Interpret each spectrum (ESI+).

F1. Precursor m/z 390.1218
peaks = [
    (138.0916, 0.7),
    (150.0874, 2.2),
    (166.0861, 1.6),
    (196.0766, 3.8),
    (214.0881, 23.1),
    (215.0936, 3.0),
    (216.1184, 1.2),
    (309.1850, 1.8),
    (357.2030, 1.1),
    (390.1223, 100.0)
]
Ion C16H24NO8S+, likely [M]+ of C16H24NO8S; structure open. Likely class: Cinnamic acids and derivatives. This scan alone may not settle the call. Confidence 0.75. Retention time: 123 s.
Chance of each structure for C16H24NO8S [M]+: 12% COc1cc(C=CC(=O)OCC[N+](C)(C)C)cc(OC)c1OS(=O)(=O)O (in silico) | 88% other

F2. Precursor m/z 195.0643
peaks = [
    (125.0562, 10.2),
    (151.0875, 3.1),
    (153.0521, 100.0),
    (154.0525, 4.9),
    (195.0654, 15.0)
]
Ion formula C10H11O4+; adduct and structure open. This scan alone may not settle the call. Some main peaks are unassigned, so the spectrum may be mixed. Retention time: 120 s.

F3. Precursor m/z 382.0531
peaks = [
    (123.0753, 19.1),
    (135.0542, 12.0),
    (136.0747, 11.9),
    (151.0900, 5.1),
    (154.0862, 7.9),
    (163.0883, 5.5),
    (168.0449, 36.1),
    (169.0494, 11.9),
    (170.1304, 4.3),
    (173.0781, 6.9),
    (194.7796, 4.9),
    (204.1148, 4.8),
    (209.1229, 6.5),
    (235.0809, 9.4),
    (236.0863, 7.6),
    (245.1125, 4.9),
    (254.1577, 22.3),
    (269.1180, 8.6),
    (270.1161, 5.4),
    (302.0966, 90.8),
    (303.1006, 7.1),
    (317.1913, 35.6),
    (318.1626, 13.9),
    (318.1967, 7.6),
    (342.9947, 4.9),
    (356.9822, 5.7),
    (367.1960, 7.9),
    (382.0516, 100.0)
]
Best ion formula, uncertain: C15H16N3O5S2+. This scan alone may not settle the call. Retention time: 136 s.

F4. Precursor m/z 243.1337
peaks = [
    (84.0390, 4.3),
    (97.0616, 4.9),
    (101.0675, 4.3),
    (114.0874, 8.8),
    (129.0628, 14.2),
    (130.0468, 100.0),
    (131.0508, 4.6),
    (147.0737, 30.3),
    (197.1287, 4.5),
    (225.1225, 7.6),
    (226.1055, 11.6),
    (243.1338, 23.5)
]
Fragment formulas: 226.1055 C11H16NO4+, 225.1225 C11H17N2O3+, 197.1287 C10H17N2O2+. Ion C11H19N2O4+, likely [M+H]+ of C11H18N2O4; structure open. Some main peaks are unassigned, so the spectrum may be mixed. Retention time: 136 s.

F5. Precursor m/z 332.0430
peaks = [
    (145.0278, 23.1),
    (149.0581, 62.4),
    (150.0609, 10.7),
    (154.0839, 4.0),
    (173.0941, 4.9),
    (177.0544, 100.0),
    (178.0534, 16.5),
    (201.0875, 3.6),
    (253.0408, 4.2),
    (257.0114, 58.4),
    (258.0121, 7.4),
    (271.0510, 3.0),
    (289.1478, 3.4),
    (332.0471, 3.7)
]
Fragments: 257.0114 C10H9O6S+, 177.0544 C10H9O3+, 145.0278 C9H5O2+. Best ion formula, uncertain: C12H14NO8S+. Confidence 0.81. Retention time: 128 s.

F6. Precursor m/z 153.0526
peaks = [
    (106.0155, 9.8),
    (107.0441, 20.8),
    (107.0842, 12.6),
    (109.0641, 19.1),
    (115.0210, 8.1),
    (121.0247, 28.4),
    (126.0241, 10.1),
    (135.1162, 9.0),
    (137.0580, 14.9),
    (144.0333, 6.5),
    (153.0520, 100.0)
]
Best ion formula, uncertain: C6H10NaO3+. This scan alone may not settle the call. Retention time: 138 s.

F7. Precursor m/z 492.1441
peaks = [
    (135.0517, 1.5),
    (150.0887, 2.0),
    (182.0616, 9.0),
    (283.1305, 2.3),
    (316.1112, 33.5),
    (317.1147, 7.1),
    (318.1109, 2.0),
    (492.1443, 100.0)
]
Best ion formula, uncertain: C22H26N3O8S+. Confidence 0.70. Retention time: 138 s.
Chance of each structure for C22H25N3O8S [M+H]+: 17% COc1c(C)cnc(CSc2nc3ccc(OC4OC(C(=O)O)C(O)C(O)C4O)cc3[nH]2)c1C (in silico) | 83% other

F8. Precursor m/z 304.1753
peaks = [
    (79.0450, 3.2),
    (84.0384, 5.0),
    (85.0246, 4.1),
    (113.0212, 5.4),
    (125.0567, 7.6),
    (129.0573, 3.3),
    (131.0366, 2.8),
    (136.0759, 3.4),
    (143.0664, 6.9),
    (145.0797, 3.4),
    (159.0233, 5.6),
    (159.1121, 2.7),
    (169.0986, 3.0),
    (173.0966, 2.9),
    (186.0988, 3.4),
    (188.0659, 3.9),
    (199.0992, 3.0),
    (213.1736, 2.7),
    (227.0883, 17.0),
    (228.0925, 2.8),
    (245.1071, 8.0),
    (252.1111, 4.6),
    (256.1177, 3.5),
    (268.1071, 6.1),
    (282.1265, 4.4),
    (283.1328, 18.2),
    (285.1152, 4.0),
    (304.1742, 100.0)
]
Ion formula C14H26NO6+; adduct and structure open. This scan alone may not settle the call. Retention time: 114 s.

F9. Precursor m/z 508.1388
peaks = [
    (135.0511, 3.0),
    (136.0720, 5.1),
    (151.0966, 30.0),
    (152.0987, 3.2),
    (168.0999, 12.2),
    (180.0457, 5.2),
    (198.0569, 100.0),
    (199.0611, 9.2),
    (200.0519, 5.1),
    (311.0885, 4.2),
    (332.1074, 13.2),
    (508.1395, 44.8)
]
Best ion formula, uncertain: C22H26N3O9S+. Confidence 0.54. Retention time: 126 s.
Chance of each structure for C22H25N3O9S [M+H]+: 14% COc1c(C)cnc(CS(=O)c2nc3ccc(OC4OC(C(=O)O)C(O)C(O)C4O)cc3[nH]2)c1C (in silico) | 86% other

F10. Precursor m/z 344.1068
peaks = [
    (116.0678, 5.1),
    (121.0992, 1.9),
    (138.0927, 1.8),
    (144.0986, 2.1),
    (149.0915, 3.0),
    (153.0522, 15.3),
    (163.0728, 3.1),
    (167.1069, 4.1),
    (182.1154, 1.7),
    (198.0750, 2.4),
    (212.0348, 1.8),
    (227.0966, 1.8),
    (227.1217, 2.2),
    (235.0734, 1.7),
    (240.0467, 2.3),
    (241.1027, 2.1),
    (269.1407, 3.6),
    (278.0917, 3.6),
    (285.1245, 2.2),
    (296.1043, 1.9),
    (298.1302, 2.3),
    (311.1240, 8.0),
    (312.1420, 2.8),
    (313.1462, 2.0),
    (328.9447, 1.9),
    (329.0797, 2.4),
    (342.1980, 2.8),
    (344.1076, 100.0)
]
Fragments with one fitting formula: 149.0915 C5H13N2O3+. Retention time: 136 s.

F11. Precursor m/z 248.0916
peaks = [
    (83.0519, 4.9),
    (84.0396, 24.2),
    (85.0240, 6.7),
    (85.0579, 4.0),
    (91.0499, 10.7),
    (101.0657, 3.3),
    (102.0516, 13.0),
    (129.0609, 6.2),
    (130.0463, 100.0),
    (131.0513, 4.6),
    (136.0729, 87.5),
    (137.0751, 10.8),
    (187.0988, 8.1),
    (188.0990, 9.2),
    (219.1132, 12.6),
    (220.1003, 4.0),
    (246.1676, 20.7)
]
Ion formula C13H14NO4+; adduct and structure open. This ion alone may not settle the call. Some main peaks are unassigned, so the spectrum may be mixed. Retention time: 131 s.

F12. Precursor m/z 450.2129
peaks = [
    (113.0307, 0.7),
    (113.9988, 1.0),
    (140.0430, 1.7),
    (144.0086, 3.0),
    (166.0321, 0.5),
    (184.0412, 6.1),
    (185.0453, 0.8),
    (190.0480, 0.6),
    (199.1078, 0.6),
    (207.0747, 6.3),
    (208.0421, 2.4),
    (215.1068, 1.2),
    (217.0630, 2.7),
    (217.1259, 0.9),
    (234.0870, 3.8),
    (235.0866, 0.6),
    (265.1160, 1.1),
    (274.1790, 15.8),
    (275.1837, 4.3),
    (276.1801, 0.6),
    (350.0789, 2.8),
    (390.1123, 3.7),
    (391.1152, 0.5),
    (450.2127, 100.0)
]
Best ion formula, uncertain: C23H32NO8+. This scan alone may not settle the call. Retention time: 135 s.

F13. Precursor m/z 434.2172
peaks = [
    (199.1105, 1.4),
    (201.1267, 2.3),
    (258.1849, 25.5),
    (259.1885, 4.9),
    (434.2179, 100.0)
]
Tentatively dextrorphan O-glucuronide, CN1CCC23CCCCC2C1Cc1ccc(OC2OC(C(=O)O)C(O)C(O)C2O)cc13 or a related isomer (C23H31NO7, [M+H]+). Likely class: Morphinans. Confidence 0.68. Retention time: 129 s.
Chance of each structure for C23H31NO7 [M+H]+: 68% dextrorphan O-glucuronide, CN1CCC23CCCCC2C1Cc1ccc(OC2OC(C(=O)O)C(O)C(O)C2O)cc13 | 3% C[N+]1(C2OC(C(=O)[O-])C(O)C(O)C2O)CCC23CCCCC2C1Cc1ccc(O)cc13 (in silico) | 29% other

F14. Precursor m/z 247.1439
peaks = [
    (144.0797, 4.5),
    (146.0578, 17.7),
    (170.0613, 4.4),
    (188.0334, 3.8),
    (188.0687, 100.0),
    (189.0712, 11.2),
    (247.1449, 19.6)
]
Best ion formula, uncertain: C14H19N2O2+. This scan alone may not settle the call. Some main peaks are unassigned, so the spectrum may be mixed. Retention time: 119 s.

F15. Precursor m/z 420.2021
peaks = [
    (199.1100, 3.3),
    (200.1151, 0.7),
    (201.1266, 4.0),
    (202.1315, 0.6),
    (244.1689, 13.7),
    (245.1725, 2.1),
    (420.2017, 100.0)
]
Tentatively O=C(O)C1OC(Oc2ccc3c(c2)C24CCCCC2C(C3)NCC4)C(O)C(O)C1O or a related isomer (C22H29NO7, [M+H]+). Likely class: Morphinans. Confidence 0.68. Retention time: 129 s.
Chance of each structure for C22H29NO7 [M+H]+: 68% O=C(O)C1OC(Oc2ccc3c(c2)C24CCCCC2C(C3)NCC4)C(O)C(O)C1O | 4% O=C(O)C1OC(Oc2ccc3c(c2)C24CCNC(CC2)CC4CC3)C(O)C(O)C1O | 28% other

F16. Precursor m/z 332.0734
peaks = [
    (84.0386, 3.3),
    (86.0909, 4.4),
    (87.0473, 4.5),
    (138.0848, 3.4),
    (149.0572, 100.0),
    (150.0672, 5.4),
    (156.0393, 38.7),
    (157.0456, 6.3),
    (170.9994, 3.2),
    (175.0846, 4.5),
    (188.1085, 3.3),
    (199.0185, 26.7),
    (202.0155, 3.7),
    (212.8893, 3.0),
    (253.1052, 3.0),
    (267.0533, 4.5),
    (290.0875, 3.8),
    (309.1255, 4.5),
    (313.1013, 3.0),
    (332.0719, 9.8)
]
Tentatively Indoxyl-beta-glucuronide, O=C(O)C1OC(Oc2c[nH]c3ccccc23)C(O)C(O)C1O or a related isomer (C14H15NO7, [M+Na]+). Confidence 0.63. Retention time: 116 s.

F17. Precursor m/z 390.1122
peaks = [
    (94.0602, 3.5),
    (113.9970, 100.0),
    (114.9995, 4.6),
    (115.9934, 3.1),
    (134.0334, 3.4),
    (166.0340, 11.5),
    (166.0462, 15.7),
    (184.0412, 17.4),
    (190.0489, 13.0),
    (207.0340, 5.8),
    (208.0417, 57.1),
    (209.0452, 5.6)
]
Ion formula C18H20N3O5S+; adduct and structure open. Retention time: 133 s.

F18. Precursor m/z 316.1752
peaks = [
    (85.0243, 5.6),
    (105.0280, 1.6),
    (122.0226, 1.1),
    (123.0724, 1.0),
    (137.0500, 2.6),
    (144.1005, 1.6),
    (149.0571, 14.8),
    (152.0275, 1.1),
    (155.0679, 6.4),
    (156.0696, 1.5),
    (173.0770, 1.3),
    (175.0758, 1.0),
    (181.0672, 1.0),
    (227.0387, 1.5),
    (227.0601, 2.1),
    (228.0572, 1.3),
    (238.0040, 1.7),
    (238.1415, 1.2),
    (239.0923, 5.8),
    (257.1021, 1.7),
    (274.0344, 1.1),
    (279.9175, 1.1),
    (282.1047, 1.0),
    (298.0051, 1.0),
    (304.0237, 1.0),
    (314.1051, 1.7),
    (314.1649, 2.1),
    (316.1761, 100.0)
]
Best ion formula, uncertain: C15H26NO6+. This scan alone may not settle the call. Retention time: 125 s.

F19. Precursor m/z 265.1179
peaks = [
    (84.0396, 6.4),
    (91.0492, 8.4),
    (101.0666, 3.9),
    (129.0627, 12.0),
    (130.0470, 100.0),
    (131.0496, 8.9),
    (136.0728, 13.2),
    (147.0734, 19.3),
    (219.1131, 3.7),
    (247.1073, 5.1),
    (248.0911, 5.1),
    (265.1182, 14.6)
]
Ion formula C13H17N2O4+; adduct and structure open. This scan alone may not settle the call. Some main peaks are unassigned, so the spectrum may be mixed. Retention time: 129 s.

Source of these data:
Organism or sample type: Homo sapiens
MS platform: maXis
Material: urine
Clinical group: healthy
Data set: DrugMetabolism
